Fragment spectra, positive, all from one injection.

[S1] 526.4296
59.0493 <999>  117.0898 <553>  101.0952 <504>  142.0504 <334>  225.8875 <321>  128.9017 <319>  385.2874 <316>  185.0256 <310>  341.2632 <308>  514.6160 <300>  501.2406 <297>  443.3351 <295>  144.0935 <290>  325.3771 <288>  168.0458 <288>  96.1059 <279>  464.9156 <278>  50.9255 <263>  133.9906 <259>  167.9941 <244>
Ion formula C27H60NO8+; adduct and structure open. This scan alone may not settle the call. It comes off at 627 s.

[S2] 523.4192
71.0851 <999> [C5H11+]  117.0906 <442> [C6H13O2+]  59.0498 <388> [C3H7O+]  57.0706 <220> [C4H9+]  59.0468 <110>  97.1011 <103> [C7H13+]  57.0678 <102>  113.1326 <94> [C8H17+]  103.0752 <76> [C5H11O2+]  83.0857 <63> [C6H11+]  69.0705 <60> [C5H9+]  101.0962 <54> [C6H13O+]  115.0753 <41> [C6H11O2+]  275.1264 <38>  514.9761 <32>  158.0210 <32>  97.0649 <31>  119.0252 <30>
Best ion formula, uncertain: C28H59O8+. It comes off at 633 s.

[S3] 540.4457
71.0851 <999> [C5H11+]  117.0906 <451> [C6H13O2+]  59.0495 <349> [C3H7O+]  57.0703 <270> [C4H9+]  133.0856 <268>  89.0593 <221>  113.1319 <166> [C8H17+]  103.0749 <113> [C5H11O2+]  97.1008 <101> [C7H13+]  177.1106 <98>  171.1735 <70> [C11H23O+]  115.0747 <69> [C6H11O2+]  101.0954 <66> [C6H13O+]  57.0675 <64>  83.0850 <59> [C6H11+]  233.1736 <56> [C12H25O4+]  529.0050 <55>  111.1158 <46> [C8H15+]  160.1897 <44>  87.0440 <39>  327.1978 <38>  460.2562 <38>  64.8915 <37>  203.8692 <34>  180.9134 <33>  75.0826 <32>  197.9670 <31>  419.9412 <31>
[M+NH4]+ of C28H58O8; a weak lead is CCCCCCCCCCCCOCC(C)OCC(C)OCCOCCOCCOCCOCCO or something close to it. Likely class: Organooxygen compounds. It comes off at 634 s.

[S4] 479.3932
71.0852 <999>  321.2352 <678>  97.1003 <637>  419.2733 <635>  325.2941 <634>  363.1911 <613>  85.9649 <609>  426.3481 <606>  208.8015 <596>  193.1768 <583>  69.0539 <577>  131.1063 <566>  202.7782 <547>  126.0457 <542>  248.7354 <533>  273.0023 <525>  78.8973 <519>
Ion formula C26H55O7+; adduct and structure open. This scan alone may not settle the call. It comes off at 635 s.

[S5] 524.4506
133.0856 <999>  89.0593 <725>  283.1734 <704> [C12H27O7+]  71.0853 <429> [C5H11+]  177.1115 <352>  117.0905 <297> [C6H13O2+]  195.1216 <117> [C8H19O5+]  57.0704 <110> [C4H9+]  248.3093 <109>  190.1308 <108>  373.9347 <101>  244.7809 <97>  162.8533 <94>  95.1044 <90>  58.9921 <88>  69.9660 <86>  56.0066 <84>  102.0292 <84>
C28H62NO7+; most likely C28H58O7 as [M+NH4]+. No structure assigned. It comes off at 636 s.
Candidates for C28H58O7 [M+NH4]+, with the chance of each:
- CCCCCCCCCCCCCCCCOCCOCCOCCOCCOCCOCCO 34%
- CCCCCCCCCCCCCCC(C)OCCOCCOCCOCCOCCOCCO (in silico) 4%
- not listed 62%

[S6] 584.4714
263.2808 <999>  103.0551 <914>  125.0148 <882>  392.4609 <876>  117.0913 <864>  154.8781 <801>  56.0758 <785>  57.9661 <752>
Ion formula C30H66NO9+; adduct and structure open. This scan alone may not settle the call. It comes off at 638 s.

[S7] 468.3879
89.0592 <999>  133.0855 <843>  177.1116 <244>  71.0851 <182> [C5H11+]  85.1007 <171> [C6H13+]  283.1745 <113> [C12H27O7+ (C12H27N lost)]  107.0698 <81> [C4H11O3+]  57.0702 <79> [C4H9+]  239.1481 <52> [C10H23O6+]  257.2471 <51> [C16H33O2+]  97.1007 <48> [C7H13+]  195.1218 <43> [C8H19O5+]  117.0906 <41> [C6H13O2+]  151.0960 <37>  73.0644 <35>  111.1162 <34>  169.1946 <33>  113.1317 <31>
[M+NH4]+ of C24H50O7; a weak lead is Hexaethylene glycol monododecyl ether, CCCCCCCCCCCCOCCOCCOCCOCCOCCOCCO or something close to it. It comes off at 641 s.
Candidates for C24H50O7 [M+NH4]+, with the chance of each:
- Hexaethylene glycol monododecyl ether, CCCCCCCCCCCCOCCOCCOCCOCCOCCOCCO 56%
- not listed 44%

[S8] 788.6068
59.0494 <999> [C3H7O+]  173.1531 <616> [C10H21O2+]  117.0904 <404> [C6H13O2+]  115.1111 <374> [C7H15O+]  59.0464 <129>  101.0950 <80> [C6H13O+]  175.1319 <80> [C9H19O3+]  57.0701 <62> [C4H9+]  226.9968 <48>  492.0059 <47>  717.5598 <47>  115.0741 <47> [C6H11O2+]  71.0852 <46> [C5H11+]  557.1545 <44>  154.1985 <43>  610.3101 <43>  286.8549 <42>  118.0451 <39>  136.8474 <38>  71.8789 <38>
C40H86NO13+; most likely C40H82O13 as [M+NH4]+. No structure assigned. Likely class: Organooxygen compounds. It comes off at 642 s.
Candidates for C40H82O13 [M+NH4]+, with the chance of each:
- CCCCOCC(C)OCC(C)OCC(C)OCC(C)OCC(C)OCC(C)OCC(C)OCC(C)OCC(C)OCC(C)OCC(C)OCC(C)O 34%
- CCCCOC(C)COC(C)COC(C)COC(C)COC(C)COC(C)COC(C)COC(C)COC(C)COC(C)COC(C)COC(C)CO 30%
- not listed 36%

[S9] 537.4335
71.0852 <999> [C5H11+]  109.1009 <618> [C8H13+]  117.0909 <515> [C6H13O2+]  59.0498 <489> [C3H7O+]  95.0855 <452> [C7H11+]  137.1324 <321> [C10H17+]  97.1013 <268> [C7H13+]  115.0749 <248> [C6H11O2+]  107.0855 <243> [C8H11+]  83.0857 <226> [C6H11+]  123.1160 <216> [C9H15+]  59.0468 <215>  121.1009 <178> [C9H13+]  81.0697 <174> [C6H9+]  135.1166 <172> [C10H15+]  235.2060 <171>  149.1316 <169> [C11H17+]  279.2645 <166>  297.8269 <158>  133.1012 <157> [C10H13+]  155.0062 <155>  161.1329 <155>  75.9129 <154>  97.9798 <152>  423.1495 <151>  399.7270 <150>  245.1151 <148>  109.9260 <147>
C29H61O8+; most likely C29H60O8 as [M+H]+. No structure assigned. This scan alone may not settle the call. It comes off at 648 s.
Candidates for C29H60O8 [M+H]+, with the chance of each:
- CCCCCCCCOCC(C)OCC(C)OCC(C)OCC(C)OCC(C)OCC(C)OCC(C)O (in silico) 10%
- not listed 90%

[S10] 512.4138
89.0592 <999> [C4H9O2+]  133.0854 <882> [C6H13O3+]  177.1116 <221> [C8H17O4+]  71.0851 <179> [C5H11+]  85.1008 <170> [C6H13+]  107.0699 <74> [C4H11O3+]  57.0701 <68> [C4H9+]  117.0904 <57> [C6H13O2+]  99.1163 <51> [C7H15+]  73.0643 <51> [C4H9O+]  327.2001 <49> [C14H31O8+ (C12H27N lost)]  87.0436 <45> [C4H7O2+]  239.1495 <42>  97.1003 <40>  257.2473 <36>  169.1945 <35>  213.2214 <32>  283.1760 <30>
[M+NH4]+ of C26H54O8; a weak lead is Dodecylheptaglycol, CCCCCCCCCCCCOCCOCCOCCOCCOCCOCCOCCO or something close to it. Likely class: Organooxygen compounds. It comes off at 649 s.
Candidates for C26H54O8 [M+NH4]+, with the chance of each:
- Dodecylheptaglycol, CCCCCCCCCCCCOCCOCCOCCOCCOCCOCCOCCO 69%
- not listed 31%

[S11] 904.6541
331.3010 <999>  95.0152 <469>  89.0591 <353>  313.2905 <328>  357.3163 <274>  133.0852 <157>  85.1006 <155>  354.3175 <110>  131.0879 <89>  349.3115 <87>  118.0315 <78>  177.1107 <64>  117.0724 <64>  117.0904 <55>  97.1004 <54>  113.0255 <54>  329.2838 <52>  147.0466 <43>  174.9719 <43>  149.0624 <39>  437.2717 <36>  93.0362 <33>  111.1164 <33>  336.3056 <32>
Low-mass fragments fit 133.0852 C6H13O3+, 117.0904 C6H13O2+, 97.1004 C7H13+, 89.0591 C4H9O2+, 85.1006 C6H13+. Possible markers: 133.0852 (polyethylene glycol unit), 89.0591 (polyethylene glycol unit). No confident formula. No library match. It comes off at 649 s.

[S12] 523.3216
463.3011 <999> [C25H44NaO6+ (C2H4O2 lost)]  523.3212 <430> [precursor]  365.2647 <291> [C20H38NaO4+ (C7H10O4 lost)]  464.3043 <232>  381.2983 <208> [C23H41O4+ (C4H7NaO4 lost)]  403.2802 <204> [C23H40NaO4+ (C4H8O4 lost)]  181.0465 <81> [C7H10NaO4+]  159.0645 <79> [C7H11O4+]  404.2834 <52>  366.2679 <48>  382.3018 <47>  265.2514 <37>  305.2436 <35>
[M+Na]+ of C27H48O8; a weak lead is 2,3-diacetyloxypropyl 12-acetyloxyoctadecanoate, CCCCCCC(CCCCCCCCCCC(=O)OCC(COC(C)=O)OC(C)=O)OC(C)=O or something close to it. It comes off at 651 s.
Candidates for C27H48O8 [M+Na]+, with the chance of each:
- 2,3-diacetyloxypropyl 12-acetyloxyoctadecanoate, CCCCCCC(CCCCCCCCCCC(=O)OCC(COC(C)=O)OC(C)=O)OC(C)=O 37%
- 1,3-diacetyloxypropan-2-yl 12-acetyloxyoctadecanoate, CCCCCCC(CCCCCCCCCCC(=O)OC(COC(C)=O)COC(C)=O)OC(C)=O 7%
- CCCCCCCC(CCCCCCCCCC(=O)OCC(COC(C)=O)OC(C)=O)OC(C)=O 6%
- 2,3-diacetyloxypropyl 3-acetyloxyoctadecanoate, CCCCCCCCCCCCCCCC(CC(=O)OCC(COC(C)=O)OC(C)=O)OC(C)=O 3%
- not listed 47%

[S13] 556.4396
89.0592 <999> [C4H9O2+]  133.0854 <798> [C6H13O3+]  177.1115 <240> [C8H17O4+]  85.1007 <185> [C6H13+]  71.0851 <183> [C5H11+]  57.0701 <81> [C4H9+]  107.0697 <75> [C4H11O3+]  117.0905 <72> [C6H13O2+]  87.0435 <51> [C4H7O2+]  73.0644 <49> [C4H9O+]  257.2474 <43> [C16H33O2+]  99.1162 <42> [C7H15+]  97.1006 <37>  130.0859 <34>  111.1162 <32>
[M+NH4]+ of C28H58O9; a weak lead is Octaethylene glycol monododecyl ether, CCCCCCCCCCCCOCCOCCOCCOCCOCCOCCOCCOCCO or something close to it. It comes off at 651 s.
Candidates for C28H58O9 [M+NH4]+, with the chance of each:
- Octaethylene glycol monododecyl ether, CCCCCCCCCCCCOCCOCCOCCOCCOCCOCCOCCOCCO 57%
- not listed 43%

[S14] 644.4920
89.0591 <999> [C4H9O2+]  133.0853 <811> [C6H13O3+]  177.1114 <203> [C8H17O4+]  85.1006 <180> [C6H13+]  71.0851 <168> [C5H11+]  87.0435 <83> [C4H7O2+]  117.0905 <82> [C6H13O2+]  57.0701 <82> [C4H9+]  107.0697 <70> [C4H11O3+]  73.0644 <57> [C4H9O+]  97.1006 <39>  257.2476 <32>  131.0698 <31>
[M+NH4]+ of C32H66O11; a weak lead is CCCCCCCCCCCCOCCOCCOCCOCCOCCOCCOCCOCCOCCOCCO or something close to it. It comes off at 655 s.
Candidates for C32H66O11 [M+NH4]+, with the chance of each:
- CCCCCCCCCCCCOCCOCCOCCOCCOCCOCCOCCOCCOCCOCCO 53%
- not listed 47%

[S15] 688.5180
89.0592 <999> [C4H9O2+]  133.0854 <776> [C6H13O3+]  177.1116 <187> [C8H17O4+]  85.1007 <186> [C6H13+]  71.0851 <163> [C5H11+]  87.0436 <104> [C4H7O2+]  117.0905 <95> [C6H13O2+]  57.0701 <79> [C4H9+]  107.0697 <75> [C4H11O3+]  73.0644 <58> [C4H9O+]  134.0887 <39>  99.1163 <36>  97.1008 <35>  111.1163 <34>  90.0625 <32>  131.0698 <31>
[M+NH4]+ of C34H70O12; a weak lead is CCCCCCCCCCCCOCCOCCOCCOCCOCCOCCOCCOCCOCCOCCOCCO or something close to it. It comes off at 656 s.
Candidates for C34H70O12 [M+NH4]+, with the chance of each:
- CCCCCCCCCCCCOCCOCCOCCOCCOCCOCCOCCOCCOCCOCCOCCO 56%
- not listed 44%

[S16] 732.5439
89.0592 <999> [C4H9O2+]  133.0854 <746> [C6H13O3+]  85.1007 <170> [C6H13+]  71.0851 <164> [C5H11+]  177.1116 <160> [C8H17O4+]  117.0904 <114> [C6H13O2+]  87.0436 <114> [C4H7O2+]  107.0697 <86> [C4H11O3+]  69.0443 <72>  73.0643 <70> [C4H9O+]  57.0704 <60> [C4H9+]  131.0697 <54> [C6H11O3+]  97.1007 <41> [C7H13+]  99.1165 <31>  111.1166 <31>
[M+NH4]+ of C36H74O13; a weak lead is CCCCCCCCCCCCOCCOCCOCCOCCOCCOCCOCCOCCOCCOCCOCCOCCO or something close to it. Likely class: Organooxygen compounds. It comes off at 661 s.
Candidates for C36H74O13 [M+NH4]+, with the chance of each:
- CCCCCCCCCCCCOCCOCCOCCOCCOCCOCCOCCOCCOCCOCCOCCOCCO 32%
- not listed 68%

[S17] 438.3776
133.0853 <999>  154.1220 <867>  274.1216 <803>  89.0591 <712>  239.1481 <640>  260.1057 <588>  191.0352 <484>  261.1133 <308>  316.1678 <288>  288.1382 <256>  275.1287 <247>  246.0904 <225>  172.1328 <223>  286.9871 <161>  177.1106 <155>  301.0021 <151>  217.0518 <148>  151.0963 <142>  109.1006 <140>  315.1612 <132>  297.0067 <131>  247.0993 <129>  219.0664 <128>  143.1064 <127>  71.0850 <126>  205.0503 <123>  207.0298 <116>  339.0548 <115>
Best ion formula, uncertain: C23H52NO6+. It comes off at 669 s.

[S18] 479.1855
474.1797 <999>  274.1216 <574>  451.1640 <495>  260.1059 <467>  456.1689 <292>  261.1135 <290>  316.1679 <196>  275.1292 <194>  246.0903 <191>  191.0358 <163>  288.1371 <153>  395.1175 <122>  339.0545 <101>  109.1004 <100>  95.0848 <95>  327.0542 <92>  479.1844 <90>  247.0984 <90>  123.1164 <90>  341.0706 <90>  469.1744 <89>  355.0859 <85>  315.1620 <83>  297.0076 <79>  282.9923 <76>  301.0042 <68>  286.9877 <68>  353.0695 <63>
Low-mass fragments fit 123.1164 C9H15+, 109.1004 C8H13+, 95.0848 C7H11+. No confident formula. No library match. It comes off at 670 s.

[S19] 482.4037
133.0854 <999>  89.0591 <961>  177.1115 <253>  283.1739 <214> [C12H27O7+ (C13H29N lost)]  85.1006 <113> [C6H13+]  71.0851 <104> [C5H11+]  239.1479 <81> [C10H23O6+]  107.0697 <69> [C4H11O3+]  195.1219 <67> [C8H19O5+]  151.0959 <53> [C6H15O4+]  130.0858 <41>  57.0703 <36>
C25H56NO7+; most likely C25H52O7 as [M+NH4]+. No structure assigned. It comes off at 673 s.
Candidates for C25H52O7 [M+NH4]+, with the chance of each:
- CCCCCCCCCCCCCOCCOCCOCCOCCOCCOCCO 27%
- CCCCCCCCCCCC(C)OCCOCCOCCOCCOCCOCCO (in silico) 8%
- not listed 65%

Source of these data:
Source given for the study: environmental samples
Mass spectrometer: LTQ Orbitrap Elite
Study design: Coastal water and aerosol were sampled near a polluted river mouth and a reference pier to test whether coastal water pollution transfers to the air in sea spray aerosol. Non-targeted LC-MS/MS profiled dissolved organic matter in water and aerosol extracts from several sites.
This injection: latitude and longitude as deposited: 32.58 N, 117.13 W; setting: coastal air; material: aerosol; site: Imperial Beach; method: LC-MS/MS positive mode, LTQ Orbitrap Elite
Data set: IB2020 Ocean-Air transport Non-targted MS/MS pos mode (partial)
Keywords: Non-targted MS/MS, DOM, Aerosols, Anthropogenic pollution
